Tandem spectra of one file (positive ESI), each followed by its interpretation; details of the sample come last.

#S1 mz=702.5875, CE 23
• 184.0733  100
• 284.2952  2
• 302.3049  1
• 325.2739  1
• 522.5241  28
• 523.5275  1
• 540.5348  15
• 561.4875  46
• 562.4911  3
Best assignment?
Precursor loses C6H10O5 to 540.5348, C6H12O6 to 522.5241. Retention time: 420 s.

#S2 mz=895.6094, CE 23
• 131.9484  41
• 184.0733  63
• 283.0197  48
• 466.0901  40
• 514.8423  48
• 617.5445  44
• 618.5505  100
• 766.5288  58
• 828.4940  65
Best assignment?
Tentative composition C46H89NO13P+. What was isolated is the M+1 isotope of that ion. Retention time: 420 s.

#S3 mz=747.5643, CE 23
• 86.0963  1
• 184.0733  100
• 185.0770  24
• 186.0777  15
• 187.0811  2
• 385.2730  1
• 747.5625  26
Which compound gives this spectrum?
A weak lead: PC 32:2, C40H76NO8P, [M+NH4]+. Another ion of the same compound would help confirm this. (p = 0.52). Retention time: 421 s.
Peak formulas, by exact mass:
- 184.0733: C5H15NO4P+
- 747.5625: C40H80N2O8P+ (precursor)

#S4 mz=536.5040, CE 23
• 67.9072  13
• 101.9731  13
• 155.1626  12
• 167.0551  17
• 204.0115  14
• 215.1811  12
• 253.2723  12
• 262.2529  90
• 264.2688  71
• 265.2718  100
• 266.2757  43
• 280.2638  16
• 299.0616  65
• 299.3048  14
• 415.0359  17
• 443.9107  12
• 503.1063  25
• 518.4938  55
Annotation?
Tentative composition C34H66NO3+. A better scan would help confirm this. Retention time: 425 s.

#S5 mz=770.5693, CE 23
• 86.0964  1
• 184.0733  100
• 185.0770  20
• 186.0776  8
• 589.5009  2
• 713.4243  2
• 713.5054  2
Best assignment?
Tentative composition C43H81NO8P+. (p = 0.83). Retention time: 425 s.
Peak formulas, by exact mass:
- 184.0733: C5H15NO4P+

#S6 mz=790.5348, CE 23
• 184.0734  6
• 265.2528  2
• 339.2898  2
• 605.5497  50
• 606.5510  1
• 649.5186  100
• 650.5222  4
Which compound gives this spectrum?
Tentative composition C45H77NO8P+. Likely class: Glycerophospholipids. (p = 0.89). Retention time: 432 s.
Peak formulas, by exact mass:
- 184.0734: C5H15NO4P+
- 605.5497: C39H73O4+
- 649.5186: C43H69O4+

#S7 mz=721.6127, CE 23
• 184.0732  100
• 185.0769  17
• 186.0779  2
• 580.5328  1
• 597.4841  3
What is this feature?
[M+H]+ of SM 35:0;O2, C40H83N2O6P. What was isolated is the M+2 isotope of that ion. (p = 0.92) The spectrum may be mixed. Retention time: 433 s.

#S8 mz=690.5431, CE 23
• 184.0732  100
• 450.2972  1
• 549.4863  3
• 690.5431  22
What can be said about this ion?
Likely the lipid PC O-30:1 (C38H76NO7P, [M+H]+). (p = 0.81). Retention time: 434 s.
Peak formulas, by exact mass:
- 184.0732: C5H15NO4P+
- 690.5431: C38H77NO7P+ (precursor)

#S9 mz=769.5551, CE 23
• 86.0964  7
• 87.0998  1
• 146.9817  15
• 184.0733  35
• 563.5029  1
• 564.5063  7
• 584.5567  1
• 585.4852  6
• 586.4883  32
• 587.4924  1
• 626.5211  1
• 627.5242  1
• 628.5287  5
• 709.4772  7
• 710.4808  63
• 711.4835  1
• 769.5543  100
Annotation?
Tentative composition C41H80NNaO8P+. Likely class: Glycerophospholipids. What was isolated is the M+1 isotope of that ion. (p = 0.90). Retention time: 435 s.

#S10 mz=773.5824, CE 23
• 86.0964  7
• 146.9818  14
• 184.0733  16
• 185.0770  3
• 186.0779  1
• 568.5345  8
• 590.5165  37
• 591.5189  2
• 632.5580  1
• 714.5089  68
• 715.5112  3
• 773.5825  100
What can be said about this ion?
Precursor loses C3H9N to 714.5089. Retention time: 435 s.

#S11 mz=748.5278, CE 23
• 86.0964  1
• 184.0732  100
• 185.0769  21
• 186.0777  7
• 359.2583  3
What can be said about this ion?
Tentative composition C43H75NO7P+. The spectrum may be mixed. Retention time: 436 s.
Peak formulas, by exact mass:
- 184.0732: C5H15NO4P+

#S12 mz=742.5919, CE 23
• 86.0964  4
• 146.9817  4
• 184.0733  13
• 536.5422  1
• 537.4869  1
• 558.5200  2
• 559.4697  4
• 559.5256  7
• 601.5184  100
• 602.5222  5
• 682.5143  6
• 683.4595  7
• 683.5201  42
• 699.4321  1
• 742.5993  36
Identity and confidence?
Tentative composition C40H83N2NaO6P+. What was isolated is the M+1 isotope of that ion. The spectrum may be mixed. Retention time: 436 s.

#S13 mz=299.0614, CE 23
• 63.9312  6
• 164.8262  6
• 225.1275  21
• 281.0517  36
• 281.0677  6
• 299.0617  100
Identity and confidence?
Tentative composition C20H12OP+. Possibly formed in the source. Retention time: 437 s.

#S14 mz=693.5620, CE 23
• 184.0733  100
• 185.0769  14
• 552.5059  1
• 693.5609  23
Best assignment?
[M+H]+ of PC O-30:0, C38H78NO7P. What was isolated is the M+1 isotope of that ion. (p = 0.92). Retention time: 438 s.

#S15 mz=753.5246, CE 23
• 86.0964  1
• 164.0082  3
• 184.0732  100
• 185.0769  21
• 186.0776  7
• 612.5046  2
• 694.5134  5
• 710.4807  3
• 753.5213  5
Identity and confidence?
Likely the lipid PC 34:5 (C42H74NO8P, [M+H]+). What was isolated is the M+1 isotope of that ion. (p = 0.75) The spectrum may be mixed. Retention time: 440 s.

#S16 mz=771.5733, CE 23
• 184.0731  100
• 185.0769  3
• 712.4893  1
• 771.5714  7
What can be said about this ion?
Tentative composition C43H81NO8P+. Retention time: 440 s.

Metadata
Organism: Homo sapiens
Acquired on: Thermo Orbitrap Exploris 240
Study design: Human fibroblasts were infected with HCMV or mock-infected and fed a deuterium-labeled LPC(17:0) tracer or ethanol vehicle. Lipids were extracted at 24, 48 and 72 hours post infection to measure PC synthesis via the Lands cycle.
Treatment: mock infection
Time: 24 hours post infection
Material: cultured fibroblast cells
Strain: HFF-hTERT fibroblasts
Data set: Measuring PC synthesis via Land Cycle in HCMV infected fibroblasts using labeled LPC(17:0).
